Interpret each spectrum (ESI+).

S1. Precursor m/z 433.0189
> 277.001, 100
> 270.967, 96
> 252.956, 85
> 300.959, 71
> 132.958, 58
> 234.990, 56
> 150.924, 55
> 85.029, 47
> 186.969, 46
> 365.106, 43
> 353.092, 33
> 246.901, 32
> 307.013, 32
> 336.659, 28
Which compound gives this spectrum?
Precursor loses C6H10O5 to 270.967, C6H12O6 to 252.956. Small ions: 85.029 C4H5O2+. Eluted at 1.8 min. CE 40.

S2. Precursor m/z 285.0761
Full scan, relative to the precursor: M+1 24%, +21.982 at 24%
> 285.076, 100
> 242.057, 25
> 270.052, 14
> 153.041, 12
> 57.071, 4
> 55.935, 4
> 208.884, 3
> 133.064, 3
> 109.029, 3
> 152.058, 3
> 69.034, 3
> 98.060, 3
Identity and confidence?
[M+H]+ of C16H12O5; a weak lead is Acacetin, COc1ccc(-c2cc(=O)c3c(O)cc(O)cc3o2)cc1 or something close to it. Eluted at 1.8 min. CE 40.
Ranked candidates for C16H12O5 [M+H]+: Genkwanin, COc1cc(O)c2c(=O)cc(-c3ccc(O)cc3)oc2c1 0.22 | Acacetin, COc1ccc(-c2cc(=O)c3c(O)cc(O)cc3o2)cc1 0.18 | Physcion, COc1cc(O)c2c(c1)C(=O)c1cc(C)cc(O)c1C2=O 0.07 | not listed 0.53
Peaks: 69.034 C4H5O+ | 109.029 C6H5O2+ | 133.064 C9H9O+ | 242.057 C14H10O4+• | 270.052 C15H10O5+• | 285.076 precursor

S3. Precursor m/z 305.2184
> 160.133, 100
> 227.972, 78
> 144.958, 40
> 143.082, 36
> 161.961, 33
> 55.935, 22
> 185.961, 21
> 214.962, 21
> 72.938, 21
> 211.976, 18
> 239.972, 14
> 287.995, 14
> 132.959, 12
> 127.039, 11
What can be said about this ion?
Small ions: 143.082 C6H11N2O2+. The spectrum may be mixed. Eluted at 1.9 min. CE 40.

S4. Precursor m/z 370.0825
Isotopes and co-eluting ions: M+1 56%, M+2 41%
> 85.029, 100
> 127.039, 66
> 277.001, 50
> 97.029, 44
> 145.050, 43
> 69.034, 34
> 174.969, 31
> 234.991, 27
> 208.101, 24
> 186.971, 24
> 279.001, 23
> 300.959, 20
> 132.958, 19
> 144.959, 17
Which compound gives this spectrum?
Small ions: 127.039 C6H7O3+, 97.029 C5H5O2+, 85.029 C4H5O2+, 69.034 C4H5O+. Eluted at 1.9 min. CE 40.

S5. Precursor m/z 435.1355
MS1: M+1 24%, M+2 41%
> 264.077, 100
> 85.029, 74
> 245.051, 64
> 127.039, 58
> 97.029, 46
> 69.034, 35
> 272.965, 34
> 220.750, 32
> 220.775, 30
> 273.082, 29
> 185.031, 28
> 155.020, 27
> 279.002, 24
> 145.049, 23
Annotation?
Precursor loses C6H10O5 to 273.082. Small ions: 97.029 C5H5O2+, 85.029 C4H5O2+, 69.034 C4H5O+. Eluted at 1.9 min. CE 40.

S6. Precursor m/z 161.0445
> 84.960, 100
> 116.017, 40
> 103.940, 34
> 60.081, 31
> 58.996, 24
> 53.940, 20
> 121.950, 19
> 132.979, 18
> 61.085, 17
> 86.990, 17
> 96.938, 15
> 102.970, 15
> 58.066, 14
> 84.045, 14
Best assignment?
Ion formula probably C6H9O5+. This spectrum alone may not be enough to confirm it. The spectrum may be mixed. Eluted at 1.9 min. CE 40.

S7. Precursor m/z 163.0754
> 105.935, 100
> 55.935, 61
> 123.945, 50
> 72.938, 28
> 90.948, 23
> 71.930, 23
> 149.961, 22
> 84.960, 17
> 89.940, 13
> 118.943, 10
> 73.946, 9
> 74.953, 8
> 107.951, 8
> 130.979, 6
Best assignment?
Likely inorganic or metal-containing ion. The spectrum may be mixed. Eluted at 1.9 min. CE 40.

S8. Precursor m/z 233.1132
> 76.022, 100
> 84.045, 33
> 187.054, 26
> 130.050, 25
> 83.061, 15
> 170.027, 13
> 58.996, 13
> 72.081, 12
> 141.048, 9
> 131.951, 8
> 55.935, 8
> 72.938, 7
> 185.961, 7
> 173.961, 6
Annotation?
Ion formula probably C9H17N2O5+. This spectrum alone may not be enough to confirm it. The spectrum may be mixed. Eluted at 1.9 min. CE 40.

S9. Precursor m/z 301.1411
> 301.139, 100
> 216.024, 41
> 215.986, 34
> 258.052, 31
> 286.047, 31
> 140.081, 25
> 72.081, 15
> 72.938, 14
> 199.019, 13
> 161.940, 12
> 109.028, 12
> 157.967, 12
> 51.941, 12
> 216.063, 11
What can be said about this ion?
Composition C16H22NaO4+; not identified further. Another ion of the same compound would help confirm this. The spectrum may be mixed. Eluted at 1.9 min. CE 40.

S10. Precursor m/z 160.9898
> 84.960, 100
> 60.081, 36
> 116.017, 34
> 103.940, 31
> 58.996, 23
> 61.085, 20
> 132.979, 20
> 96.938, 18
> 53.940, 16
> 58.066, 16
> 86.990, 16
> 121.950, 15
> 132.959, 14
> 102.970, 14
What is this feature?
No annotation. The spectrum may be mixed. Eluted at 1.9 min. CE 40.

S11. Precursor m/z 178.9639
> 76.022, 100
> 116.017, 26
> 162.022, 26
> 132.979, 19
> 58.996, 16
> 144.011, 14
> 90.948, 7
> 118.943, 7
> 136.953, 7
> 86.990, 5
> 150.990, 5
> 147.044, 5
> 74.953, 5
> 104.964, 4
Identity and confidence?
Likely inorganic or metal-containing ion. This scan alone may not settle the call. The spectrum may be mixed. Eluted at 1.9 min. CE 40.

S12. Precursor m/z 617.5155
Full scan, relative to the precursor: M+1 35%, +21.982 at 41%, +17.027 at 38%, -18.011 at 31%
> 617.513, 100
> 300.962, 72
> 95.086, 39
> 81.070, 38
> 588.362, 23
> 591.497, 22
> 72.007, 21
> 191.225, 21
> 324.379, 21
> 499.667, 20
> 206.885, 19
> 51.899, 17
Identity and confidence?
Ion formula probably C39H69O5+. Some main peaks are unassigned, so the spectrum may be mixed. Eluted at 1.9 min. CE 40.

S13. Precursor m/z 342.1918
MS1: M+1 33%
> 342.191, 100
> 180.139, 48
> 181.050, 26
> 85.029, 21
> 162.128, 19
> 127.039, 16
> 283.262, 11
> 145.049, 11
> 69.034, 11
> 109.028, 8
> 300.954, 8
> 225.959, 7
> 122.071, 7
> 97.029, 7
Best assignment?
Ion formula probably C17H28NO6+. Eluted at 1.9 min. CE 40.
Peaks: 69.034 C4H5O+ | 85.029 C4H5O2+ | 97.029 C5H5O2+ | 109.028 C6H5O2+ | 127.039 C6H7O3+ | 145.049 C6H9O4+ | 162.128 C11H16N+ | 180.139 C11H18NO+ | 181.050 C9H9O4+ | 342.191 precursor

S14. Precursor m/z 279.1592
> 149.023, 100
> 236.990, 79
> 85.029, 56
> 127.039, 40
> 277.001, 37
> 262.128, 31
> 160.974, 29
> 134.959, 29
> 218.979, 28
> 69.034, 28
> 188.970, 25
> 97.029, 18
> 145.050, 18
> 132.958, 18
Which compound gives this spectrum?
Small ions: 97.029 C5H5O2+, 85.029 C4H5O2+, 69.034 C4H5O+. The spectrum may be mixed. Eluted at 1.9 min. CE 40.

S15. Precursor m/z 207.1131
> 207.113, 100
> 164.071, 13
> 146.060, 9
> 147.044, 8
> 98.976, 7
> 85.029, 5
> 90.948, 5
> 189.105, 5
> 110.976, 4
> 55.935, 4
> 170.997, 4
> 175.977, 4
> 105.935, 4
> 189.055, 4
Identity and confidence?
Ion C11H15N2O2+, likely [M+H]+ of C11H14N2O2; structure open. The spectrum may be mixed. Eluted at 1.9 min. CE 40.

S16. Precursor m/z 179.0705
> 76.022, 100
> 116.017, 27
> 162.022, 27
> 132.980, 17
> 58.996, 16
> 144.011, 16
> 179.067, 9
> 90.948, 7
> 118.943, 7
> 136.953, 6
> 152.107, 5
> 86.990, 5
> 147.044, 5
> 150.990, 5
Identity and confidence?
Ion formula probably C10H11O3+. Another ion of the same compound would help confirm this. Some main peaks are unassigned, so the spectrum may be mixed. The spectrum may be mixed. Eluted at 1.9 min. CE 40.

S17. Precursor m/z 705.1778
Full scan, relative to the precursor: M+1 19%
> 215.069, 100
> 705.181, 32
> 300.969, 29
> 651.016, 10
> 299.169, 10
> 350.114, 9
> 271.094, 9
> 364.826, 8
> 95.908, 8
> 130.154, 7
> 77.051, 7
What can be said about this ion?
Candidate ion formulas, none certain: C29H38O18P+ (score 0.31, explains 70%). Eluted at 1.9 min. CE 40.

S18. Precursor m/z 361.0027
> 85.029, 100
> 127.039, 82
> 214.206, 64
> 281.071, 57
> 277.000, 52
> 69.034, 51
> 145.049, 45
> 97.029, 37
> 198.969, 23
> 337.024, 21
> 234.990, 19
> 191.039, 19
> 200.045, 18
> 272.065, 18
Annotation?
Small ions: 97.029 C5H5O2+, 85.029 C4H5O2+, 69.034 C4H5O+. The spectrum may be mixed. Eluted at 1.9 min. CE 40.

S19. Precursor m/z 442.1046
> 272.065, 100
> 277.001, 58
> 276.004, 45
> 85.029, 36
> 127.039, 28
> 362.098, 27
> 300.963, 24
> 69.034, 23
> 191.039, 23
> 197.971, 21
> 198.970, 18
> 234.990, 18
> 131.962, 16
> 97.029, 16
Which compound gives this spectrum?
Small ions: 97.029 C5H5O2+, 85.029 C4H5O2+, 69.034 C4H5O+. The spectrum may be mixed. Eluted at 1.9 min. CE 40.

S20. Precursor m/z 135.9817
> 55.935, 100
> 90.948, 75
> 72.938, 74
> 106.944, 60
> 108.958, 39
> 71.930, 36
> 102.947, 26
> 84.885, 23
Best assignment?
Likely inorganic or metal-containing ion. The spectrum may be mixed. Eluted at 1.9 min. CE 40.

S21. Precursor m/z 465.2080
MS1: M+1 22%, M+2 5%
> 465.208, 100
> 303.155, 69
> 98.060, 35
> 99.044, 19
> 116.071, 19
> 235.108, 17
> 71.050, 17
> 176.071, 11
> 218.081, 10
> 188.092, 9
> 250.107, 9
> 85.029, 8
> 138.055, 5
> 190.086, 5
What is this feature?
[M+H]+ of C19H32N2O11; a weak lead is COC1=C(NC(CCC(N)=O)COC2OC(CO)C(O)C(O)C2O)CC(O)(CO)CC1=O or something close to it. Eluted at 1.9 min. CE 40.
Ranked candidates for C19H32N2O11 [M+H]+: COC1=C(NC(CCC(N)=O)COC2OC(CO)C(O)C(O)C2O)CC(O)(CO)CC1=O 0.26 | COC1=C(NC(CCC(N)=O)COC2C(CO)OC(O)C(O)C2O)CC(O)(CO)CC1=O 0.13 | not listed 0.61
Peaks: 71.050 C4H7O+ | 85.029 C4H5O2+ | 98.060 C5H8NO+ | 99.044 C5H7O2+ | 116.071 C5H10NO2+ | 138.055 C7H8NO2+ | 176.071 C10H10NO2+ | 188.092 C8H14NO4+ | 190.086 C11H12NO2+ | 218.081 C12H12NO3+ | 235.108 C12H15N2O3+ | 250.107 C13H16NO4+ | 303.155 C13H23N2O6+ | 465.208 precursor

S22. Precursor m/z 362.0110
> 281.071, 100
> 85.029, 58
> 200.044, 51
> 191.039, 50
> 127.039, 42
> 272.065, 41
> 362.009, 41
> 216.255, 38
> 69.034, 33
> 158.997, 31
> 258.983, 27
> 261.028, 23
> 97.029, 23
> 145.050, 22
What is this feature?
Small ions: 97.029 C5H5O2+, 85.029 C4H5O2+, 69.034 C4H5O+. The spectrum may be mixed. Eluted at 1.9 min. CE 40.

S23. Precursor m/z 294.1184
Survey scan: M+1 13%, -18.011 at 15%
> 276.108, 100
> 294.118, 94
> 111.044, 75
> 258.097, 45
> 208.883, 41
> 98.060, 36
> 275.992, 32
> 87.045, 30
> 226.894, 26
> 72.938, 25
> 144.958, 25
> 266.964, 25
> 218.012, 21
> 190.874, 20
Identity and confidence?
Ion formula probably C11H20NO8+. This scan alone may not settle the call. Eluted at 1.9 min. CE 40.

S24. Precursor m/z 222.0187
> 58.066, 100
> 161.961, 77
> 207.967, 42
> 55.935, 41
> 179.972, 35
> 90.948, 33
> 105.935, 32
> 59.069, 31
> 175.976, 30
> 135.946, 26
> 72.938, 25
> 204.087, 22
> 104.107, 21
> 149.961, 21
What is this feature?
Likely inorganic or metal-containing ion. The spectrum may be mixed. Eluted at 1.9 min. CE 40.

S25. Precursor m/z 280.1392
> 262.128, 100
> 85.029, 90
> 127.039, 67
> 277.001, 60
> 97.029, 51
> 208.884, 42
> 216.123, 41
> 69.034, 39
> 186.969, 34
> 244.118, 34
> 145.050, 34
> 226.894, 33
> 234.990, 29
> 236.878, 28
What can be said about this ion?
Ion C11H22NO7+, likely [M+H]+ of C11H21NO7; structure open. The spectrum may be mixed. Eluted at 1.9 min. CE 40.
Peaks: 69.034 C4H5O+ | 85.029 C4H5O2+ | 97.029 C5H5O2+ | 127.039 C6H7O3+ | 145.050 C6H9O4+ | 216.123 C10H18NO4+ loss of CH2O2 + H2O | 244.118 C11H18NO5+ loss of 2 H2O | 262.128 C11H20NO6+ loss of H2O

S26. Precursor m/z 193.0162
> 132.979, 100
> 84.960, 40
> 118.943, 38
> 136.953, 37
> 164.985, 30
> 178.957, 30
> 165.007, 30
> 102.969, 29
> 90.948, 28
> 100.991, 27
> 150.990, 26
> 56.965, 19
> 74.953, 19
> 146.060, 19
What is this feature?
Likely inorganic or metal-containing ion. The spectrum may be mixed. Eluted at 1.9 min. CE 40.

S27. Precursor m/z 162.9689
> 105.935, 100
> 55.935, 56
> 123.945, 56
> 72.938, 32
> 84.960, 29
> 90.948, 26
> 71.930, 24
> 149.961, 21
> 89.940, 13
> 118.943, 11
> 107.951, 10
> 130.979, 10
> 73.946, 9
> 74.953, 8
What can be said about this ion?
Likely inorganic or metal-containing ion. The spectrum may be mixed. Eluted at 1.9 min. CE 40.

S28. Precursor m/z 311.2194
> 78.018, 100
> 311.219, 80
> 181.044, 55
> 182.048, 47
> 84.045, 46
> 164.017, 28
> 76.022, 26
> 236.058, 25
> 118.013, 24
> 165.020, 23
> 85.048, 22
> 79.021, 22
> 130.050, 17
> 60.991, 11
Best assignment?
Small ions: 84.045 C4H6NO+. Commonly read as 84.045 (glutamate or glutamine fragment), though other structures fit. The spectrum may be mixed. Eluted at 1.9 min. CE 40.

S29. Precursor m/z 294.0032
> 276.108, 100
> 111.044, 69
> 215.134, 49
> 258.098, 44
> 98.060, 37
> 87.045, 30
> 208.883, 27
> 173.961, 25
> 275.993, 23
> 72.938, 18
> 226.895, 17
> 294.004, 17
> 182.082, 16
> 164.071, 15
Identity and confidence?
Small ions: 98.060 C5H8NO+, 87.045 C4H7O2+. The spectrum may be mixed. Eluted at 1.9 min. CE 40.

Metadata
Organism: Triticum aestivum
MS platform: Thermo Q Exactive HF-X Orbitrap
Run details: method: positive polarity, C18; extract: 80% methanol; strain: Zhengmai 7698; material: grain; chromatography: Reversed phase; Thermo Hypersil GOLD C18 (100 x 2.1mm, 1.9um); cultivar: ZM7698
Project: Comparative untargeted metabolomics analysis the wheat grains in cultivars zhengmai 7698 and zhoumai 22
